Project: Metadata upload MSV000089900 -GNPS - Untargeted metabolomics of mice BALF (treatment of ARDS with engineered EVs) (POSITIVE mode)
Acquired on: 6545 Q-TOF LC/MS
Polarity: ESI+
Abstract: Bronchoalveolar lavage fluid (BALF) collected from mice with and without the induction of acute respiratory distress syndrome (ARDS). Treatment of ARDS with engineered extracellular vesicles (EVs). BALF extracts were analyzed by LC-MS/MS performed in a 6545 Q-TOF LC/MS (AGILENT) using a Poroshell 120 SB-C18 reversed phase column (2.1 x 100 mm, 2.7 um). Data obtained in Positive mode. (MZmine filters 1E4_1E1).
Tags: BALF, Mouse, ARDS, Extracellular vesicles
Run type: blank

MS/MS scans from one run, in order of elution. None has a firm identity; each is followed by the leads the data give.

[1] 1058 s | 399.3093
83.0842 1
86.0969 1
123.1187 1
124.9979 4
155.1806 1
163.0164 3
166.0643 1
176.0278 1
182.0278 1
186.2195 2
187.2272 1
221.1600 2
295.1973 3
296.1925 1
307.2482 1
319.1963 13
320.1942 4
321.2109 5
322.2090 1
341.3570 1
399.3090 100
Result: The ion is C21H44NaO5+. Another ion of the same compound would help confirm this.

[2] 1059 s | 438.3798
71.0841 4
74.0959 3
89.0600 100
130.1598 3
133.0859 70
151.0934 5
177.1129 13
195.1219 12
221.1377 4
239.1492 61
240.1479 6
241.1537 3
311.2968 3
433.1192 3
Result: C23H52NO6+; most likely C23H48O6 as [M+NH4]+. No structure assigned. Class: Organooxygen compounds.
Chance of each structure for C23H48O6 [M+NH4]+: 2-[2-[2-[2-(2-tridecoxyethoxy)ethoxy]ethoxy]ethoxy]ethanol, CCCCCCCCCCCCCOCCOCCOCCOCCOCCO, p=20% | CCCCCCCCCCCC(C)OCCOCCOCCOCCOCCO (in silico), p=11% | other, p=69%
Assigned peaks: 71.0841: C5H11+ | 195.1219: C8H19O5+ | 239.1492: C10H23O6+ (loss of C13H29N)

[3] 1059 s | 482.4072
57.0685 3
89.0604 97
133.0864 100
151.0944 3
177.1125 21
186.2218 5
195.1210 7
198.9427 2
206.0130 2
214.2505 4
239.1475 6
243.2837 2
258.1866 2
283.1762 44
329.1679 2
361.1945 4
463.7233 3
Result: C25H56NO7+; most likely C25H52O7 as [M+NH4]+. No structure assigned.
Chance of each structure for C25H52O7 [M+NH4]+: CCCCCCCCCCCCCOCCOCCOCCOCCOCCOCCO, p=13% | CCCCCCCCCCCC(C)OCCOCCOCCOCCOCCOCCO (in silico), p=7% | other, p=80%
Assigned peaks: 186.2218: C12H28N+ | 239.1475: C10H23O6+ | 283.1762: C12H27O7+ (loss of C13H29N)

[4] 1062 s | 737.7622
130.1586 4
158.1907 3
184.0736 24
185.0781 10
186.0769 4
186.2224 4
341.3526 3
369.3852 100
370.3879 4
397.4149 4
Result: Ion formula probably C46H97N4O2+.
Assigned peaks: 130.1586: C8H20N+ | 369.3852: C23H49N2O+

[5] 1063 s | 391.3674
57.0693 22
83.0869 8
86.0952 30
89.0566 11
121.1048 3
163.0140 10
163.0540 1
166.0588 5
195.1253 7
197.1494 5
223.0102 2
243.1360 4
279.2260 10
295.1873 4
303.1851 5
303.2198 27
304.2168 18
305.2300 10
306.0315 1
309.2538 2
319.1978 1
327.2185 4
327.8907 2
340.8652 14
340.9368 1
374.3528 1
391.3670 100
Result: The ion is C23H48N2NaO+. Another ion of the same compound would help confirm this.

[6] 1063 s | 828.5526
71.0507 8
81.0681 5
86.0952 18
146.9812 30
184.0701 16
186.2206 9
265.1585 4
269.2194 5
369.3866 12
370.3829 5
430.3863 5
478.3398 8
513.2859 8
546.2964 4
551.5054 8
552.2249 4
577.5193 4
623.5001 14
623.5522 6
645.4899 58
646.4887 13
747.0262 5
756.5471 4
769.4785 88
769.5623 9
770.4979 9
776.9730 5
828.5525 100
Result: Ion formula probably C46H80NNaO8P+. Class: Glycerophospholipids.
Assigned peaks: 71.0507: C4H7O+ | 86.0952: C5H12N+ | 146.9812: C2H5NaO4P+ | 186.2206: C12H28N+ | 769.4785: C43H71NaO8P+ (loss of C3H9N) | 828.5525: C46H80NNaO8P+ precursor

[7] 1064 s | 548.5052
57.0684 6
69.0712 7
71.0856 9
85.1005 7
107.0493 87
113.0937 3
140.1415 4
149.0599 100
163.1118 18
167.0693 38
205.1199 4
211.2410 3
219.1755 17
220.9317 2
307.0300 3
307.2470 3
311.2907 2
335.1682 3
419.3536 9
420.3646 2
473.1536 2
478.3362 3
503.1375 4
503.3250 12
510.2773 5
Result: [M+NH4]+ of C35H62O3; probably Irganox 1076, CCCCCCCCCCCCCCCCCCOC(=O)CCc1cc(C(C)(C)C)c(O)c(C(C)(C)C)c1 or a near isomer. Class: Fatty Acyls.
Chance of each structure for C35H62O3 [M+NH4]+: Irganox 1076, CCCCCCCCCCCCCCCCCCOC(=O)CCc1cc(C(C)(C)C)c(O)c(C(C)(C)C)c1, p=80% | other, p=20%
Assigned peaks: 57.0684: C4H9+ | 69.0712: C5H9+ | 71.0856: C5H11+ | 85.1005: C6H13+ | 107.0493: C7H7O+ | 149.0599: C9H9O2+ | 163.1118: C11H15O+ | 167.0693: C9H11O3+ | 219.1755: C15H23O+ | 419.3536: C27H47O3+ (loss of C8H19N)

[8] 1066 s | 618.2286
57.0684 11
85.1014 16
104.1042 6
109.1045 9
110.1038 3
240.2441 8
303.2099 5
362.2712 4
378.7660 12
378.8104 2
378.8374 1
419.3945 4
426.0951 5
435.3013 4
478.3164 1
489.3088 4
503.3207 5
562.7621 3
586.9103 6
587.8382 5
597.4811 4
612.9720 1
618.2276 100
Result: No confident match or formula.

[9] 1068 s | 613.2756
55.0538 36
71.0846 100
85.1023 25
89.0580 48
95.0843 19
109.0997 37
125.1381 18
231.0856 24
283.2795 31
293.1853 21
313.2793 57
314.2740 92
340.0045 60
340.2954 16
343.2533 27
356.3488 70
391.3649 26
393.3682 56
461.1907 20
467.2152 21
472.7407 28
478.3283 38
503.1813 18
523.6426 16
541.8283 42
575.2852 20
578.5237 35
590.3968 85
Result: Precursor loses C6H10O4 to 467.2152.

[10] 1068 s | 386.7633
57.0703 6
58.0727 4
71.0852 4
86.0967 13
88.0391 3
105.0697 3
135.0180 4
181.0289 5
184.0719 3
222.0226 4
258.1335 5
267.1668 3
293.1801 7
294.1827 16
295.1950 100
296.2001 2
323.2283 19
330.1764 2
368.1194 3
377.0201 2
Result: Unknown.

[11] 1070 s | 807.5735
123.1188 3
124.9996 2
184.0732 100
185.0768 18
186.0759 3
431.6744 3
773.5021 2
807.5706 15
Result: Probably PC 38:6, C46H80NO8P, as [M+H]+. What was isolated is the M+1 isotope of that ion.

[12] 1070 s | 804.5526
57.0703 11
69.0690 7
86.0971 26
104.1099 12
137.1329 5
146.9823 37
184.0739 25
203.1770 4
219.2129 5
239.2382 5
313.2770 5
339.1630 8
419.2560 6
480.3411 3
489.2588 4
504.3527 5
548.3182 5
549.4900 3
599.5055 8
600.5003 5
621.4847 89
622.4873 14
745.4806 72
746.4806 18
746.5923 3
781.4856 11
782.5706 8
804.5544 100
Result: Probably PC 36:4, C44H80NO8P, as [M+Na]+.
Assigned peaks: 57.0703: C4H9+ | 69.0690: C5H9+ | 86.0971: C5H12N+ | 137.1329: C10H17+ | 146.9823: C2H5NaO4P+ | 219.2129: C16H27+ | 239.2382: C16H31O+ | 745.4806: C41H71NaO8P+ (loss of C3H9N) | 746.4806: C40H70NNaO8P+ (loss of C4H10) | 804.5544: C44H80NNaO8P+ precursor

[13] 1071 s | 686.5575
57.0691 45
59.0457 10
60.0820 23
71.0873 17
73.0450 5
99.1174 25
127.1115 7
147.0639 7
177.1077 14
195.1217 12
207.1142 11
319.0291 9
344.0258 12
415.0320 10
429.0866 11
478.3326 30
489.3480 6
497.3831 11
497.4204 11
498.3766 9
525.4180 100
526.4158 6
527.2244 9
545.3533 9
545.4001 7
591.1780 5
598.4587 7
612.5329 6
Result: Ion formula probably C39H76NO8+.
Assigned peaks: 57.0691: C4H9+ | 60.0820: C3H10N+ | 71.0873: C5H11+ | 99.1174: C7H15+ | 127.1115: C8H15O+ | 147.0639: C6H11O4+ | 195.1217: C8H19O5+ | 489.3480: C26H49O8+ (loss of C13H27N) | 497.3831: C29H53O6+ (loss of C10H23NO2) | 497.4204: C30H57O5+ (loss of C9H19NO3) | 498.3766: C28H52NO6+ (loss of C11H24O2) | 525.4180: C31H57O6+ (loss of C8H19NO2) | 526.4158: C30H56NO6+ (loss of C9H20O2) | 545.4001: C30H57O8+ (loss of C9H19N)

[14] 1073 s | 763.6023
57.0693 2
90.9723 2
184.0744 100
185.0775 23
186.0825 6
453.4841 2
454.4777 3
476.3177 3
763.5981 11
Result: Ion formula probably C41H84N2O8P+.

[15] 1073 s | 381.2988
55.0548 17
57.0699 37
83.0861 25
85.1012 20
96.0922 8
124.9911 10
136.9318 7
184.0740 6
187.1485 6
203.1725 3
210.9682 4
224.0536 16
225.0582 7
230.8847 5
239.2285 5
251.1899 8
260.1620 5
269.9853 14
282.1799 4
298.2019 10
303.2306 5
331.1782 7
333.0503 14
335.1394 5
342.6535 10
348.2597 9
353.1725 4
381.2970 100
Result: The ion is C21H42NaO4+. Another ion of the same compound would help confirm this.

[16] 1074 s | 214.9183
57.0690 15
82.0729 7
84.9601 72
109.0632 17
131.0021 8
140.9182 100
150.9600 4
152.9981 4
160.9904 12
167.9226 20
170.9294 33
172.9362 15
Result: Reads as inorganic or metal-containing ion.

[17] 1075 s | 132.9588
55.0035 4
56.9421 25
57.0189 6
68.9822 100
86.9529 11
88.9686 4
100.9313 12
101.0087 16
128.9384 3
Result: Reads as inorganic or metal-containing ion.

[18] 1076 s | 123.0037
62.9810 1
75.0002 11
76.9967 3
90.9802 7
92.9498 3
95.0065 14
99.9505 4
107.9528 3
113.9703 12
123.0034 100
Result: Reads as inorganic or metal-containing ion. This scan alone may not settle the call.

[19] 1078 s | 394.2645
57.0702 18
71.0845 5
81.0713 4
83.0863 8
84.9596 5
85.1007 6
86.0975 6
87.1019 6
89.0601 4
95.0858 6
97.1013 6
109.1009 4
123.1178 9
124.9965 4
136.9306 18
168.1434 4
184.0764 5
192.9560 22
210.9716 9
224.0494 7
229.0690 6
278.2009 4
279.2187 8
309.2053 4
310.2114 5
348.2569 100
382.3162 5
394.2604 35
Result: Precursor loses CH2O2 to 348.2569. Candidate ion formulas, none certain: C19H40NO5S+ (63% of fragment height). The first would be C19H39NO5S as [M+H]+. Assuming C19H40NO5S+: peaks explained: 348.2569 C18H38NO3S+, 279.2187 C14H31O5+, 123.1178 C9H15+, 109.1009 C8H13+, 97.1013 C7H13+, 95.0858 C7H11+, 86.0975 C5H12N+, 85.1007 C6H13+, 83.0863 C6H11+, 71.0845 C5H11+, 57.0702 C4H9+.
